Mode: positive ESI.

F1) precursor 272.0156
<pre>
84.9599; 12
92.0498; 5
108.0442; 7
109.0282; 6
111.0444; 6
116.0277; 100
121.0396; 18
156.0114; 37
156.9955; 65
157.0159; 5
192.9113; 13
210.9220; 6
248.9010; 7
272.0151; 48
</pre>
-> [M+H]+ of C9H9N3O3S2, probably Cc1nnc(NS(=O)(=O)c2ccc(O)cc2)s1. Class: Benzene and substituted derivatives. Estimated probability 0.71. Retention 2.1 min.
Peaks: 272.0151 C9H10N3O3S2+ (precursor) | 156.9955 C6H5O3S+ (piece *S(=O)(=O)c1ccc(O)cc1) | 156.0114 C6H6NO2S+ | 121.0396 C6H5N2O+ | 116.0277 C3H6N3S+ | 111.0444 C6H7O2+ | 109.0282 C6H5O2+ | 108.0442 C6H6NO+ | 92.0498 C6H6N+
Chance of each structure for C9H9N3O3S2 [M+H]+: Cc1nnc(NS(=O)(=O)c2ccc(O)cc2)s1 71% | Cc1nsc(NS(=O)(=O)c2ccc(O)cc2)n1 10% | something else 19%

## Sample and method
MS platform: Q-Exactive plus
Preparation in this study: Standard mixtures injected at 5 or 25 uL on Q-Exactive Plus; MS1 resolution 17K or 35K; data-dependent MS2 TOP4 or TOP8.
Sample metadata: run type: pooled QC
Dataset: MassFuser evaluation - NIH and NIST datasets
